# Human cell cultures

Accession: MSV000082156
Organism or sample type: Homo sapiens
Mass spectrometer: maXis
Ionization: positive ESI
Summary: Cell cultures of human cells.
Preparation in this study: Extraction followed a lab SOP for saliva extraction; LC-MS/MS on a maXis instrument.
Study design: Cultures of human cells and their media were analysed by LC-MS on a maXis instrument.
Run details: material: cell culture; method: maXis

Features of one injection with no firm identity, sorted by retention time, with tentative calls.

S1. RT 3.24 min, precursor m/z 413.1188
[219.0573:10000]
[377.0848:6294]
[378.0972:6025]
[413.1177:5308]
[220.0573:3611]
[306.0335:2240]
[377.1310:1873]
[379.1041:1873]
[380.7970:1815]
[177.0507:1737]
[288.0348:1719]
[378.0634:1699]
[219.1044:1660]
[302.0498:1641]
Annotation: Unknown.

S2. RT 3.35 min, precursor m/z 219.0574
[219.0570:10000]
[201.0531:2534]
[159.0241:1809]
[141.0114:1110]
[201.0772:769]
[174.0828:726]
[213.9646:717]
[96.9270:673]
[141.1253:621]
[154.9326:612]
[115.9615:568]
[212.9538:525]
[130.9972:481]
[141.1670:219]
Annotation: Ion formula probably C11H8FN2O2+. This scan alone may not settle the call.

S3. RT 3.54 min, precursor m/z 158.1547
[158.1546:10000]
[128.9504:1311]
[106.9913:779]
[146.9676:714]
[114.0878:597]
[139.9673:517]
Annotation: Ion formula probably C9H20NO+.

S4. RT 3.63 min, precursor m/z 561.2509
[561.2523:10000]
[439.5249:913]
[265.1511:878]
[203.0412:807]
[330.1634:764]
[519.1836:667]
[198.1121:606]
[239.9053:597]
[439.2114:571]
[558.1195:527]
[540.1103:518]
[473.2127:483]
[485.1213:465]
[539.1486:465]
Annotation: Ion formula C24H42NaO13+; adduct and structure open. This ion alone may not settle the call.

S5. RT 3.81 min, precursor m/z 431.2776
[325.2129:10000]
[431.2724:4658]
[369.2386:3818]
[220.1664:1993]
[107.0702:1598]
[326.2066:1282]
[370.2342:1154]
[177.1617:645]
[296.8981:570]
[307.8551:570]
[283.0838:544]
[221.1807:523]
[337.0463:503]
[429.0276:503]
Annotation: Formula candidates: C21H39N2O7+, score 0.08.

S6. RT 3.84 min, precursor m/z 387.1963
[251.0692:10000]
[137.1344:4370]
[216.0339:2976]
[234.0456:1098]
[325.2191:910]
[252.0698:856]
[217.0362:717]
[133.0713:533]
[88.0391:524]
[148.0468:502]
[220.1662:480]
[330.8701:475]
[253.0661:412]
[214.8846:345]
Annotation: Not annotated.

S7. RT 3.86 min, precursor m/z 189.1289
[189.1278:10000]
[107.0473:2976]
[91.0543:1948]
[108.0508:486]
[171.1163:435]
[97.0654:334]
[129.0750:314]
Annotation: Losses from the precursor: H2O to 171.1163. Ion formula C13H17O+; adduct and structure open. This scan alone may not settle the call.

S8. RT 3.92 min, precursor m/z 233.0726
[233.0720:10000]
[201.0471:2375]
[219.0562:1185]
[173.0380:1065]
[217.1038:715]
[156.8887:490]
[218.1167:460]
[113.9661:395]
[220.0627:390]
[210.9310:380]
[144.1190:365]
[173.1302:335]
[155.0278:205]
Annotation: Losses from the precursor: CH4O to 201.0471. Formula candidates: C15H9N2O+, score 0.59; C7H13N4O3S+, score 0.08. Top candidate: [M+H]+ of C15H8N2O.

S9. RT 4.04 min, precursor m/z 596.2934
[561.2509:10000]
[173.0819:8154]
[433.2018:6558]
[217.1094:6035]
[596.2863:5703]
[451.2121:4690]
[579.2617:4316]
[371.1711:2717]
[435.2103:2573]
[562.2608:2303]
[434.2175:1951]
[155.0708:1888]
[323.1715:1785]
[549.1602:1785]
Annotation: Losses from the precursor: NH3 to 579.2617, H2O + NH3 to 561.2509.

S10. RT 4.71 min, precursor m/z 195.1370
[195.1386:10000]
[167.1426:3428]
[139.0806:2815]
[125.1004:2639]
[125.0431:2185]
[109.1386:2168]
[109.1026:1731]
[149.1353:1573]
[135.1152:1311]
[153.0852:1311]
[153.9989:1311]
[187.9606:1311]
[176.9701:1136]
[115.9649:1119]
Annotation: Losses from the precursor: CO to 167.1426, C2H4O2 to 135.1152.

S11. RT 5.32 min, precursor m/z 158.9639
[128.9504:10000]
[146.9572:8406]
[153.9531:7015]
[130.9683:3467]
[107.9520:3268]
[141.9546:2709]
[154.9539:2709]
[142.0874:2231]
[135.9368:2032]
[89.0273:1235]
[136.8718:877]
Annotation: Likely inorganic or metal-containing ion. This scan alone may not settle the call.

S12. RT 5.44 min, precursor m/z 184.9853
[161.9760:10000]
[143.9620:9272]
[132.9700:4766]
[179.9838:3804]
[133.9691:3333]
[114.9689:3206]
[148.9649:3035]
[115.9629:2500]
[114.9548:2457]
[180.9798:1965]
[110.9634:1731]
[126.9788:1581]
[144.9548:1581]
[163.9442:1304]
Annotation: Likely inorganic or metal-containing ion. This scan alone may not settle the call.

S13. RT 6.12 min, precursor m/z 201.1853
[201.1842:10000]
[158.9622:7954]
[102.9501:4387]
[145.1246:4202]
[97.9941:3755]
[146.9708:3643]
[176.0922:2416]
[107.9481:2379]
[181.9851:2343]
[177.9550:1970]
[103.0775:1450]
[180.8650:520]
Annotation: Not annotated.

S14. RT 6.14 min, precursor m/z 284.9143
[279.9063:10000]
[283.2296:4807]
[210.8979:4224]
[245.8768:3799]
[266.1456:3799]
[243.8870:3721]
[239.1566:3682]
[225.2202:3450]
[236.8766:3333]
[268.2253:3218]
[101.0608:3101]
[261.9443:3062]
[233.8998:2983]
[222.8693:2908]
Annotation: Unknown.

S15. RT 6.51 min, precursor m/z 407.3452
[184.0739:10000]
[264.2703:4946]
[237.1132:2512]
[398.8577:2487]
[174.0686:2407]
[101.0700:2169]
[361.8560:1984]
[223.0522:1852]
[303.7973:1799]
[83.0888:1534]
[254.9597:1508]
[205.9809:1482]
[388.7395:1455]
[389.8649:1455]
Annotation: Unknown.

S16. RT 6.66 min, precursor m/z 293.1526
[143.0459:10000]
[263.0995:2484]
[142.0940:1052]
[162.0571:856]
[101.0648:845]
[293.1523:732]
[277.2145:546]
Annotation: Likely formula C18H22O2 ([M+Na]+, ion C18H22NaO2+). Class: Benzene and substituted derivatives. This ion alone may not settle the call.

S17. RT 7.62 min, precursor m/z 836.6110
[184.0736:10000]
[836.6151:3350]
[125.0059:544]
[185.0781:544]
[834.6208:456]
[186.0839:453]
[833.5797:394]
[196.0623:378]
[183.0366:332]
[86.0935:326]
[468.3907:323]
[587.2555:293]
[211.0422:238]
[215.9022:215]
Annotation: Tentatively the lipid PC 40:6 (C48H84NO8P, [M+H]+). The selected precursor is its M+2 isotope peak.

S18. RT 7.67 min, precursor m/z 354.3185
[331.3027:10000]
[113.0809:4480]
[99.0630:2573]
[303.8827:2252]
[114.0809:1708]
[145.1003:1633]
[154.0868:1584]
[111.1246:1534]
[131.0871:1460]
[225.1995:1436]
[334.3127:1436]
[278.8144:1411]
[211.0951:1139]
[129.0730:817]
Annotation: Losses from the precursor: HF to 334.3127.

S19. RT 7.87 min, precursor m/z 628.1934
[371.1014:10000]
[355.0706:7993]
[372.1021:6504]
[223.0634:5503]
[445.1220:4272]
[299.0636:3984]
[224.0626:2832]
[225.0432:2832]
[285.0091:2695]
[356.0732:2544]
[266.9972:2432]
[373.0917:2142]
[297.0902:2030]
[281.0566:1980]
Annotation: Not annotated.

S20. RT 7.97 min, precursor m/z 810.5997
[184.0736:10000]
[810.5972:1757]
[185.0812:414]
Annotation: Likely the lipid PC 38:4 (C46H84NO8P, [M+H]+). This scan alone may not settle the call.

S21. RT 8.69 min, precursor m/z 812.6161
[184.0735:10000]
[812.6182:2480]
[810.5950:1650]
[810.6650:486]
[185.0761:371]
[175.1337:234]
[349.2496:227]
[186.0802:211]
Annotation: Likely the lipid PC 38:4 (C46H84NO8P, [M+H]+). The selected precursor is its M+2 isotope peak.

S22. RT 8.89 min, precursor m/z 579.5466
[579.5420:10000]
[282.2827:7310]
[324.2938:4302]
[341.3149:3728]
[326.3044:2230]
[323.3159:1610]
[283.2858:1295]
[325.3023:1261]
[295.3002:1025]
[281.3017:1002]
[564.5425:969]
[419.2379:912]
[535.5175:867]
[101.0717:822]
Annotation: Formula candidates: C36H71N2O3+, score 0.11.

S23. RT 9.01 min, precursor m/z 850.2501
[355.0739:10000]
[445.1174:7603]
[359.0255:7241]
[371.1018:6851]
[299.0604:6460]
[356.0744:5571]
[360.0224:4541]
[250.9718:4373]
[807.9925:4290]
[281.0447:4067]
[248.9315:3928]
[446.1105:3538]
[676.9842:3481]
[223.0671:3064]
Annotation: Likely siloxane background ion. This scan alone may not settle the call.

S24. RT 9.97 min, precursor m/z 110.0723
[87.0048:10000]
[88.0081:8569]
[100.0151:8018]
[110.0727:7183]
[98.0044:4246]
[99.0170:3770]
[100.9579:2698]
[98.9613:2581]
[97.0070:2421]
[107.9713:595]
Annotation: Ion formula probably C5H8N3+. This spectrum alone may not be enough to confirm it. Some main peaks are unassigned, so the spectrum may be mixed.

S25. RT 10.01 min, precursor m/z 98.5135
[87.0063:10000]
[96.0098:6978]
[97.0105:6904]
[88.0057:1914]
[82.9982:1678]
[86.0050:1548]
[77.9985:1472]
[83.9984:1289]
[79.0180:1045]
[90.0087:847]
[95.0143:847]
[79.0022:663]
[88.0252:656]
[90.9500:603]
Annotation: Unknown.
